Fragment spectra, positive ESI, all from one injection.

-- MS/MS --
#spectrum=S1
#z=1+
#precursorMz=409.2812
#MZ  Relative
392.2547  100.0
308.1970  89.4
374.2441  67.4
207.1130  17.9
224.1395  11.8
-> Ion formula probably C21H37N4O4+. RT = 5.1 min.
Peaks: 207.1130 = C11H15N2O2+; 224.1395 = C11H18N3O2+; 308.1970 = C16H26N3O3+; 374.2441 = C21H32N3O3+ (loss of H2O + NH3); 392.2547 = C21H34N3O4+ (loss of NH3)
Possible structures for C21H33N3O4 [M+NH4]+ (probability): CC(C)(C)C(=O)Nc1cc(NC(=O)C(C)(C)C)c(O)c(NC(=O)C(C)(C)C)c1 (in silico), p=0.17; something else, p=0.83

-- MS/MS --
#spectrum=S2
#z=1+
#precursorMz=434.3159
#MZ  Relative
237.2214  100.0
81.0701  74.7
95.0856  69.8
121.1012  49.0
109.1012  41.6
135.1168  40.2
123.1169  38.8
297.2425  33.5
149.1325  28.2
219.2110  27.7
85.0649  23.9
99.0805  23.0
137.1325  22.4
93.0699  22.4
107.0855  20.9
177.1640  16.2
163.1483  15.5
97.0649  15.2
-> Low-mass fragments fit 163.1483 C12H19+, 149.1325 C11H17+, 137.1325 C10H17+, 135.1168 C10H15+, 123.1169 C9H15+, 121.1012 C9H13+, 109.1012 C8H13+, 107.0855 C8H11+, 95.0856 C7H11+, 93.0699 C7H9+, 81.0701 C6H9+. Candidate ion formulas, none certain: C28H40N3O+, score 0.17. RT = 5.1 min

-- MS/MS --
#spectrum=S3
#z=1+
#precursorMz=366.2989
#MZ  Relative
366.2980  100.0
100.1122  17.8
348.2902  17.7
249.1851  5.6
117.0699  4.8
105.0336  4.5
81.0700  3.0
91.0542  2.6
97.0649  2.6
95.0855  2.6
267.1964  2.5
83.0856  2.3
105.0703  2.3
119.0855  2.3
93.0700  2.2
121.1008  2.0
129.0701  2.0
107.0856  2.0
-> Likely formula C20H41NO3 ([M+Na]+, ion C20H41NNaO3+). This ion alone may not settle the call. RT = 5.1 min.
Peaks: 81.0700 = C6H9+; 83.0856 = C6H11+; 91.0542 = C7H7+; 93.0700 = C7H9+; 95.0855 = C7H11+; 97.0649 = C6H9O+; 100.1122 = C6H14N+; 105.0703 = C8H9+; 107.0856 = C8H11+; 117.0699 = C9H9+; 119.0855 = C9H11+; 121.1008 = C9H13+; 348.2902 = C20H39NNaO2+ (loss of H2O); 366.2980 = C20H41NNaO3+ (precursor)

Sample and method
Source: Marinobacter
Acquired on: Q Exactive
Preparation in this study: C18 reversed-phase UHPLC on a Thermo Q Exactive, positive polarity data-dependent MS/MS.
Treatment: iron 3 mM
Dataset: Bacterial inhibitory zone exp 20190118
Accession: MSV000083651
